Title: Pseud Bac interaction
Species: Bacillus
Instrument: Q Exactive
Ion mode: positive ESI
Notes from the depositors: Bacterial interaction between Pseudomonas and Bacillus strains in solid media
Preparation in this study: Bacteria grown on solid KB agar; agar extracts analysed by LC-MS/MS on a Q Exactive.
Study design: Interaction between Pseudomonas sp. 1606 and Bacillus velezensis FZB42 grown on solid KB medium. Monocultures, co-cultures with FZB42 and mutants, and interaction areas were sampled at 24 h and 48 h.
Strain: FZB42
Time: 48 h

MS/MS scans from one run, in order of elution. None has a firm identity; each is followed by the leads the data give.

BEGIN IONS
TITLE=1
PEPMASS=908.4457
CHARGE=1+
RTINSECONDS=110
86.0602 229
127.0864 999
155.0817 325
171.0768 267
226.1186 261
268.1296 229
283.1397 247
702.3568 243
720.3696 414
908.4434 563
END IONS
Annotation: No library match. No confident formula. Low-mass fragments fit 171.0768 C7H11N2O3+, 155.0817 C7H11N2O2+, 127.0864 C6H11N2O+, 86.0602 C4H8NO+.

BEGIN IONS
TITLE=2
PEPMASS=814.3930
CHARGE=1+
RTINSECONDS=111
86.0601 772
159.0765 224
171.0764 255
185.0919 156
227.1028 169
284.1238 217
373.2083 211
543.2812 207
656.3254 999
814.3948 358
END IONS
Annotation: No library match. No confident formula. Low-mass fragments fit 171.0764 C7H11N2O3+, 159.0765 C6H11N2O3+, 86.0601 C4H8NO+.

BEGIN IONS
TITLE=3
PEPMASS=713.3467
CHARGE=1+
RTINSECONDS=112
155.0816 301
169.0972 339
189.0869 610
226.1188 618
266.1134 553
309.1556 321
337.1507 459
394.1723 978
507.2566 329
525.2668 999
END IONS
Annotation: Ion C30H49N8O12+, likely [M+H]+ of C30H48N8O12; structure open. A better scan would help confirm this. (p = 0.70).
Annotated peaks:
m/z 266.1134 C12H16N3O4+
m/z 226.1188 C10H16N3O3+
m/z 189.0869 C7H13N2O4+
m/z 169.0972 C8H13N2O2+
m/z 155.0816 C7H11N2O2+

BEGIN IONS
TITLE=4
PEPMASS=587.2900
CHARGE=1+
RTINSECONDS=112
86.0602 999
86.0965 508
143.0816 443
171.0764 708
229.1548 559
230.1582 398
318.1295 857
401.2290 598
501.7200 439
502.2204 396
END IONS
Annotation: Ion C30H43N4O6S+, likely [M+H]+ of C30H42N4O6S; structure open. (p = 0.72).
Annotated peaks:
m/z 401.2290 C28H33S+
m/z 318.1295 C18H22O3S+•
m/z 230.1582 C12H24NOS+
m/z 229.1548 C11H21N2O3+
m/z 171.0764 C7H11N2O3+
m/z 143.0816 C6H11N2O2+
m/z 86.0965 C5H12N+
m/z 86.0602 C4H8NO+
Ranked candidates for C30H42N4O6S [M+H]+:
Cc1ncsc1-c1ccc(CNC(=O)C2CC(O)CN2C(=O)C(NC(=O)CCCCCCC(=O)O)C(C)(C)C)cc1 29%
CCOC(=O)CCCCC(=O)NC(C(=O)N1CC(O)CC1C(=O)NCc1ccc(-c2scnc2C)cc1)C(C)(C)C 4%
COC(=O)CCCCCC(=O)NC(C(=O)N1CC(O)CC1C(=O)NCc1ccc(-c2scnc2C)cc1)C(C)(C)C 4%
not listed 63%

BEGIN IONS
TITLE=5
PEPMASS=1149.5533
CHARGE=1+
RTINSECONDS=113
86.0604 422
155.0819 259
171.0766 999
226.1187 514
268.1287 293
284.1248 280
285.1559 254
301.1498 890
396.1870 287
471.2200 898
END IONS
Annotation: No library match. No confident formula. Low-mass fragments fit 171.0766 C7H11N2O3+, 155.0819 C7H11N2O2+, 86.0604 C4H8NO+.

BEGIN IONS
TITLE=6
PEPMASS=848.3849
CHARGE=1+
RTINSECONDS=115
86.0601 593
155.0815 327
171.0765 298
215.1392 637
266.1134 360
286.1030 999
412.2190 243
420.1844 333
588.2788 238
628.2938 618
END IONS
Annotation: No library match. No confident formula. Low-mass fragments fit 171.0765 C7H11N2O3+, 155.0815 C7H11N2O2+, 86.0601 C4H8NO+.

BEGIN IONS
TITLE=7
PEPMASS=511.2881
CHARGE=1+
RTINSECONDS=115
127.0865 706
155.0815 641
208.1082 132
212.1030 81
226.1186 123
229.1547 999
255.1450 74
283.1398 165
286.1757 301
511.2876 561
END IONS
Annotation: Ion C23H39N6O7+, likely [M+H]+ of C23H38N6O7; structure open. (p = 0.77).
Annotated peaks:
m/z 511.2876 C23H39N6O7+ (precursor)
m/z 286.1757 C13H24N3O4+
m/z 283.1398 C12H19N4O4+
m/z 255.1450 C11H19N4O3+
m/z 229.1547 C11H21N2O3+
m/z 226.1186 C10H16N3O3+
m/z 212.1030 C9H14N3O3+
m/z 208.1082 C10H14N3O2+
m/z 155.0815 C7H11N2O2+
m/z 127.0865 C6H11N2O+

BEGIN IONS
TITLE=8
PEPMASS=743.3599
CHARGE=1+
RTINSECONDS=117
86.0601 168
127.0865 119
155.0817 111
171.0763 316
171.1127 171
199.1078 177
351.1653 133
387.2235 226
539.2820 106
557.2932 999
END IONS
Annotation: Ion C31H51N8O13+, likely [M+H]+ of C31H50N8O13; structure open. (p = 0.74).
Annotated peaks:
m/z 199.1078 C9H15N2O3+
m/z 171.1127 C8H15N2O2+
m/z 171.0763 C7H11N2O3+
m/z 155.0817 C7H11N2O2+
m/z 127.0865 C6H11N2O+
m/z 86.0601 C4H8NO+

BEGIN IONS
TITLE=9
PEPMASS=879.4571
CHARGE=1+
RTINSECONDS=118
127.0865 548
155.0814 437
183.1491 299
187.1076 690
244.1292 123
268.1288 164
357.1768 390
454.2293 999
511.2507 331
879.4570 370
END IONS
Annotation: Best ion formula, uncertain: C39H63N10O13+. (p = 0.68).
Annotated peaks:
m/z 879.4570 C39H63N10O13+ (precursor)
m/z 268.1288 C12H18N3O4+
m/z 244.1292 C10H18N3O4+
m/z 187.1076 C8H15N2O3+
m/z 183.1491 C10H19N2O+
m/z 155.0814 C7H11N2O2+
m/z 127.0865 C6H11N2O+

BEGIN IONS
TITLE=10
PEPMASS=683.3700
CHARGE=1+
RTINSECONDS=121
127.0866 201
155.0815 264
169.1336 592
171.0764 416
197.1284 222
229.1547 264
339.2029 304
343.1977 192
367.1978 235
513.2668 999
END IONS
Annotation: Best ion formula, uncertain: C30H51N8O10+. (p = 0.63).
Annotated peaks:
m/z 513.2668 C22H37N6O8+
m/z 339.2029 C16H27N4O4+
m/z 229.1547 C11H21N2O3+
m/z 197.1284 C10H17N2O2+
m/z 171.0764 C7H11N2O3+
m/z 169.1336 C9H17N2O+
m/z 155.0815 C7H11N2O2+
m/z 127.0866 C6H11N2O+

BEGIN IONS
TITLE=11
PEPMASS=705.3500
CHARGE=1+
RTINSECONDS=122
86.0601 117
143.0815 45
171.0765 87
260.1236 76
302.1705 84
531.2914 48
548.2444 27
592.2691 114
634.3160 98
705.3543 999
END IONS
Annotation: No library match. No confident formula. Low-mass fragments fit 171.0765 C7H11N2O3+, 143.0815 C6H11N2O2+, 86.0601 C4H8NO+.

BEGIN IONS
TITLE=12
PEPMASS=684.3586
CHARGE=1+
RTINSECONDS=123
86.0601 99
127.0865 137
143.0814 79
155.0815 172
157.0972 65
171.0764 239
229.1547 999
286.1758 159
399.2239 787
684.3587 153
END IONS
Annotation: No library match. No confident formula. Low-mass fragments fit 171.0764 C7H11N2O3+, 157.0972 C7H13N2O2+, 155.0815 C7H11N2O2+, 143.0814 C6H11N2O2+, 127.0865 C6H11N2O+, 86.0601 C4H8NO+.

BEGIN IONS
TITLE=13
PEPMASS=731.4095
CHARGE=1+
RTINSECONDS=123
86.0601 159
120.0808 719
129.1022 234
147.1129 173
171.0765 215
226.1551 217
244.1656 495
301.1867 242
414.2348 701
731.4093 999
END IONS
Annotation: Ion C35H55N8O9+, likely [M+H]+ of C35H54N8O9; structure open. (p = 0.74).
Annotated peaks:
m/z 731.4093 C35H55N8O9+ (precursor)
m/z 414.2348 C18H32N5O6+
m/z 301.1867 C13H25N4O4+
m/z 244.1656 C11H22N3O3+
m/z 226.1551 C11H20N3O2+
m/z 171.0765 C7H11N2O3+
m/z 147.1129 C6H15N2O2+
m/z 129.1022 C6H13N2O+
m/z 120.0808 C8H10N+
m/z 86.0601 C4H8NO+

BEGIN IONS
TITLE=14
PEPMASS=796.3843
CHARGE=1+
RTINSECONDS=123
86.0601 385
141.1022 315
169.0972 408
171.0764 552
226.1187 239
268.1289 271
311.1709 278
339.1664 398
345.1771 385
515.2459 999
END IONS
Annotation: Best ion formula, uncertain: C34H54N9O13+. (p = 0.67).
Annotated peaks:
m/z 345.1771 C14H25N4O6+
m/z 268.1289 C12H18N3O4+
m/z 226.1187 C10H16N3O3+
m/z 171.0764 C7H11N2O3+
m/z 169.0972 C8H13N2O2+
m/z 141.1022 C7H13N2O+
m/z 86.0601 C4H8NO+

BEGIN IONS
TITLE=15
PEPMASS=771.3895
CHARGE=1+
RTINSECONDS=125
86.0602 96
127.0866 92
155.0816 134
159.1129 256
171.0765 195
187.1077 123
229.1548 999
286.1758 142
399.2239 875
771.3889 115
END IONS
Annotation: Best ion formula, uncertain: C33H55N8O13+. (p = 0.54).
Annotated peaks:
m/z 771.3889 C33H55N8O13+ (precursor)
m/z 286.1758 C13H24N3O4+
m/z 229.1548 C11H21N2O3+
m/z 187.1077 C8H15N2O3+
m/z 171.0765 C7H11N2O3+
m/z 159.1129 C7H15N2O2+
m/z 155.0816 C7H11N2O2+
m/z 127.0866 C6H11N2O+
m/z 86.0602 C4H8NO+

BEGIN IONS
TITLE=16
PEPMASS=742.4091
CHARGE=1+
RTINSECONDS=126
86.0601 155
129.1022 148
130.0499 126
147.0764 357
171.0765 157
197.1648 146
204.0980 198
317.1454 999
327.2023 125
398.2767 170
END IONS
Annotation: Best ion formula, uncertain: C32H56N9O11+. (p = 0.78).
Annotated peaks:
m/z 204.0980 C7H14N3O4+
m/z 197.1648 C11H21N2O+
m/z 171.0765 C7H11N2O3+
m/z 147.0764 C5H11N2O3+
m/z 130.0499 C5H8NO3+
m/z 129.1022 C6H13N2O+
m/z 86.0601 C4H8NO+

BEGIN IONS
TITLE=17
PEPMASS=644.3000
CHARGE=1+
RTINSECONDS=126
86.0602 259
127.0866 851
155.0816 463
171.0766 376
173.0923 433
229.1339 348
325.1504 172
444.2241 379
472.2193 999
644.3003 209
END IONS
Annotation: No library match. Tentative formulas, best first: C33H46N3O8S+, score 0.14. Low-mass fragments fit 173.0923 C7H13N2O3+, 171.0766 C7H11N2O3+, 155.0816 C7H11N2O2+, 127.0866 C6H11N2O+, 86.0602 C4H8NO+.

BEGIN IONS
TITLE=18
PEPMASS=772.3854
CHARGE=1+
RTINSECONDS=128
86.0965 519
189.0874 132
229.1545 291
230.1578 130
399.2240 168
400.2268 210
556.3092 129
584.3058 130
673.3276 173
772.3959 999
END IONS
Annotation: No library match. No confident formula. Low-mass fragments fit 86.0965 C5H12N+. Possible markers: 86.0965 (leucine or isoleucine immonium).

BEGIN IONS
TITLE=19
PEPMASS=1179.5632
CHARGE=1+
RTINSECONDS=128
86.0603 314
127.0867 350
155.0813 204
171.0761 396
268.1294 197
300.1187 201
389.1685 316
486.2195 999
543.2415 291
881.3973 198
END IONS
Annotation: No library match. No confident formula. Low-mass fragments fit 171.0761 C7H11N2O3+, 155.0813 C7H11N2O2+, 127.0867 C6H11N2O+, 86.0603 C4H8NO+.

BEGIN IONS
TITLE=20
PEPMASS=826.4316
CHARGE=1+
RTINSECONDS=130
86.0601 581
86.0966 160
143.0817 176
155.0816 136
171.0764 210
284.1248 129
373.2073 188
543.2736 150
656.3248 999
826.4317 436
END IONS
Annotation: Ion C36H60N9O13+, likely [M+H]+ of C36H59N9O13; structure open. (p = 0.80).
Annotated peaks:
m/z 826.4317 C36H60N9O13+ (precursor)
m/z 656.3248 C28H46N7O11+
m/z 171.0764 C7H11N2O3+
m/z 155.0816 C7H11N2O2+
m/z 143.0817 C6H11N2O2+
m/z 86.0966 C5H12N+
m/z 86.0601 C4H8NO+

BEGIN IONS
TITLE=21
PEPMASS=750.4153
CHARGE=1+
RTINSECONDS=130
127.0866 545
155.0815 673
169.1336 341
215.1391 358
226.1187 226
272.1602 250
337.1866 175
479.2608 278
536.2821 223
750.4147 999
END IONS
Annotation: Ion C34H56N9O10+, likely [M+H]+ of C34H55N9O10; structure open. (p = 0.86).
Annotated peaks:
m/z 750.4147 C34H56N9O10+ (precursor)
m/z 536.2821 C24H38N7O7+
m/z 272.1602 C12H22N3O4+
m/z 226.1187 C10H16N3O3+
m/z 215.1391 C10H19N2O3+
m/z 169.1336 C9H17N2O+
m/z 155.0815 C7H11N2O2+
m/z 127.0866 C6H11N2O+
Ranked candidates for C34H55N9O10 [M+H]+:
CC(NC(=O)C1CCCN1C(=O)CN)C(=O)NCC(=O)N1CCCC1C(=O)NC(C(=O)NCC(=O)N1CCCC1C(=O)NC(C(=O)O)C(C)C)C(C)C (in silico) 21%
not listed 79%

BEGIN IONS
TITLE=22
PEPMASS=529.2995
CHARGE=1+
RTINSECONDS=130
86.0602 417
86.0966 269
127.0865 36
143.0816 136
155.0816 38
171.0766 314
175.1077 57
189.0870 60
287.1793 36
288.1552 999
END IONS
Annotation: Best ion formula, uncertain: C23H41N6O8+. (p = 0.73).
Annotated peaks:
m/z 288.1552 C12H22N3O5+
m/z 189.0870 C7H13N2O4+
m/z 175.1077 C7H15N2O3+
m/z 171.0766 C7H11N2O3+
m/z 143.0816 C6H11N2O2+
m/z 86.0966 C5H12N+
m/z 86.0602 C4H8NO+

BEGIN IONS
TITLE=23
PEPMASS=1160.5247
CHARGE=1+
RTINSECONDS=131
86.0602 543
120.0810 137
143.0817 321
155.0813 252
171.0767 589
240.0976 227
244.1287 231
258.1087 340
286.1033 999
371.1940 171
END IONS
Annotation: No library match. No confident formula. Low-mass fragments fit 171.0767 C7H11N2O3+, 155.0813 C7H11N2O2+, 143.0817 C6H11N2O2+, 120.0810 C8H10N+, 86.0602 C4H8NO+.

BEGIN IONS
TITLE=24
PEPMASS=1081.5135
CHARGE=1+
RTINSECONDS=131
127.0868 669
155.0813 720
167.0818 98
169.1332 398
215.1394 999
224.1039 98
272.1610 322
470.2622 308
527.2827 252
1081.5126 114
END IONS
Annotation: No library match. No confident formula. Low-mass fragments fit 167.0818 C8H11N2O2+, 155.0813 C7H11N2O2+, 127.0868 C6H11N2O+.

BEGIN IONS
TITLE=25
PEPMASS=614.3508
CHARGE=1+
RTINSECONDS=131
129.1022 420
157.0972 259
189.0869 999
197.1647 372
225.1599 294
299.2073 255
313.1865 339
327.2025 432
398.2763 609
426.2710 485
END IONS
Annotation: Ion C27H48N7O9+, likely [M+H]+ of C27H47N7O9; structure open. (p = 0.90).
Annotated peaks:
m/z 299.2073 C14H27N4O3+
m/z 225.1599 C12H21N2O2+
m/z 197.1647 C11H21N2O+
m/z 189.0869 C7H13N2O4+
m/z 157.0972 C7H13N2O2+
m/z 129.1022 C6H13N2O+

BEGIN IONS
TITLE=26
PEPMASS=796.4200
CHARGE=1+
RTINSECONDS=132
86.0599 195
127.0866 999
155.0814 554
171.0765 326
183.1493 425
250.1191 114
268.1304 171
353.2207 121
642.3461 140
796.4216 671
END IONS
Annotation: Ion C35H58N9O12+, likely [M+H]+ of C35H57N9O12; structure open. Likely class: Polypeptides. (p = 0.89).
Annotated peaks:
m/z 796.4216 C35H58N9O12+ (precursor)
m/z 642.3461 C28H48N7O10+
m/z 353.2207 C18H25N8+
m/z 268.1304 C13H14N7+
m/z 250.1191 C12H16N3O3+
m/z 183.1493 C10H19N2O+
m/z 171.0765 C7H11N2O3+
m/z 155.0814 C7H11N2O2+
m/z 127.0866 C6H11N2O+
m/z 86.0599 C4H8NO+

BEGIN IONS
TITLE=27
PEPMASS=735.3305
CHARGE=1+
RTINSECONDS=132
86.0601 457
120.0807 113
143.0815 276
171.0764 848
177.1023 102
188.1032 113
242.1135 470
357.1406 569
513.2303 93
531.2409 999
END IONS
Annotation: Ion C32H47N8O12+, likely [M+H]+ of C32H46N8O12; structure open. (p = 0.81).
Annotated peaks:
m/z 531.2409 C21H35N6O10+
m/z 513.2303 C21H33N6O9+
m/z 242.1135 C10H16N3O4+
m/z 188.1032 C7H14N3O3+
m/z 177.1023 C10H13N2O+
m/z 171.0764 C7H11N2O3+
m/z 143.0815 C6H11N2O2+
m/z 120.0807 C8H10N+
m/z 86.0601 C4H8NO+
Ranked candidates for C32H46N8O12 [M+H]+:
CC(NC(=O)CNC(=O)C1CC(O)CN1C(=O)C(Cc1ccccc1)NC(=O)CN)C(=O)NC(CC(=O)O)C(=O)NCC(=O)NC(C(=O)O)C(C)C (in silico) 14%
not listed 86%

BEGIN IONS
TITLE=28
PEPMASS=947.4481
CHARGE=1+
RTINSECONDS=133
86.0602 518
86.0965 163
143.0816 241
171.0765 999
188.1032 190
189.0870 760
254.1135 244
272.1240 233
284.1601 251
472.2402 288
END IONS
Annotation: Tentatively CC(C)CC(NC(=O)CNC(=O)C1CC(O)CN1C(=O)C(NC(=O)CNC(=O)C1CC(O)CN1C(=O)C(Cc1ccccc1)NC(=O)CN)C(C)O)C(=O)N1CC(O)CC1C(=O)NCC(=O)O or a related isomer (C42H62N10O15, [M+H]+). Likely class: Carboxylic acids and derivatives. (p = 0.56).
Annotated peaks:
m/z 284.1601 C13H22N3O4+
m/z 272.1240 C11H18N3O5+
m/z 254.1135 C11H16N3O4+
m/z 189.0870 C7H13N2O4+
m/z 188.1032 C7H14N3O3+
m/z 171.0765 C7H11N2O3+
m/z 143.0816 C6H11N2O2+
m/z 86.0965 C5H12N+
m/z 86.0602 C4H8NO+
Ranked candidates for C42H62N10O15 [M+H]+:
CC(C)CC(NC(=O)CNC(=O)C1CC(O)CN1C(=O)C(NC(=O)CNC(=O)C1CC(O)CN1C(=O)C(Cc1ccccc1)NC(=O)CN)C(C)O)C(=O)N1CC(O)CC1C(=O)NCC(=O)O 56%
not listed 44%

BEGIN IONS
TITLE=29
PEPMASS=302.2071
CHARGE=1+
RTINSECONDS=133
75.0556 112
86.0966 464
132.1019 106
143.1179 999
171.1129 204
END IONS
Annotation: Tentatively Gly-Leu-Ile, CCC(C)C(NC(=O)C(CC(C)C)NC(=O)CN)C(=O)O or a related isomer (C14H27N3O4, [M+H]+). (p = 0.50).
Annotated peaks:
m/z 171.1129 C8H15N2O2+
m/z 143.1179 C7H15N2O+
m/z 132.1019 C6H14NO2+
m/z 86.0966 C5H12N+
m/z 75.0556 C2H7N2O+
Ranked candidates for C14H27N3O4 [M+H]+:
Gly-Ile-Ile, CCC(C)C(NC(=O)C(NC(=O)CN)C(C)CC)C(=O)O 17%
Gly-Leu-Ile, CCC(C)C(NC(=O)C(CC(C)C)NC(=O)CN)C(=O)O 5%
Gly-Ile-Leu, CCC(C)C(NC(=O)CN)C(=O)NC(CC(C)C)C(=O)O 4%
not listed 74%

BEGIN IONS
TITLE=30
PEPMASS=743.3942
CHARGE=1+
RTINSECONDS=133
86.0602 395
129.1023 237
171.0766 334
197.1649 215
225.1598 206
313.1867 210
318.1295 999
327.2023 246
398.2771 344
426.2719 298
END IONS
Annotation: Best ion formula, uncertain: C32H55N8O12+. (p = 0.68).
Annotated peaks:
m/z 426.2719 C20H36N5O5+
m/z 398.2771 C19H36N5O4+
m/z 318.1295 C12H20N3O7+
m/z 225.1598 C12H21N2O2+
m/z 197.1649 C11H21N2O+
m/z 171.0766 C7H11N2O3+
m/z 129.1023 C6H13N2O+
m/z 86.0602 C4H8NO+

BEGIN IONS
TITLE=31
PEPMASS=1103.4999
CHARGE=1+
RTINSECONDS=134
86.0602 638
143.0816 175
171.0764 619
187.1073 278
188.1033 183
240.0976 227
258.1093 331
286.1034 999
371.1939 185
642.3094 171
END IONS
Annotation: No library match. No confident formula. Low-mass fragments fit 171.0764 C7H11N2O3+, 143.0816 C6H11N2O2+, 86.0602 C4H8NO+.

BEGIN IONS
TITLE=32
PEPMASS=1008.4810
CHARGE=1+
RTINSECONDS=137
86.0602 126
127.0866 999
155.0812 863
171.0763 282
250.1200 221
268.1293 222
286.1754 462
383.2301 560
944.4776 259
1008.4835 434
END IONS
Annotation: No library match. No confident formula. Low-mass fragments fit 171.0763 C7H11N2O3+, 155.0812 C7H11N2O2+, 127.0866 C6H11N2O+, 86.0602 C4H8NO+.

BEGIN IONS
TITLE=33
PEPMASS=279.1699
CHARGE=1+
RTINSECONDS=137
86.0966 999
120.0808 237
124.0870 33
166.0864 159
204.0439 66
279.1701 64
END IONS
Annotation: Tentatively H-Leu-Phe-OH, CC(C)CC(N)C(=O)NC(Cc1ccccc1)C(=O)O or a related isomer (C15H22N2O3, [M+H]+). (p = 0.52).
Annotated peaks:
m/z 279.1701 C15H23N2O3+ (precursor)
m/z 166.0864 C9H12NO2+
m/z 120.0808 C8H10N+
m/z 86.0966 C5H12N+
Ranked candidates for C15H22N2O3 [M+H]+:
H-Leu-Phe-OH, CC(C)CC(N)C(=O)NC(Cc1ccccc1)C(=O)O 52%
H-Ile-Phe, CCC(C)C(N)C(=O)NC(Cc1ccccc1)C(=O)O 6%
not listed 42%

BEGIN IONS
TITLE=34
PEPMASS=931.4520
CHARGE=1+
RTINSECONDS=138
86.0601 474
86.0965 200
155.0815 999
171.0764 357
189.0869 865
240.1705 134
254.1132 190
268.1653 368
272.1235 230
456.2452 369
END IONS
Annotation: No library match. No confident formula. Low-mass fragments fit 171.0764 C7H11N2O3+, 155.0815 C7H11N2O2+, 86.0965 C5H12N+, 86.0601 C4H8NO+. Possible markers: 86.0965 (leucine or isoleucine immonium).
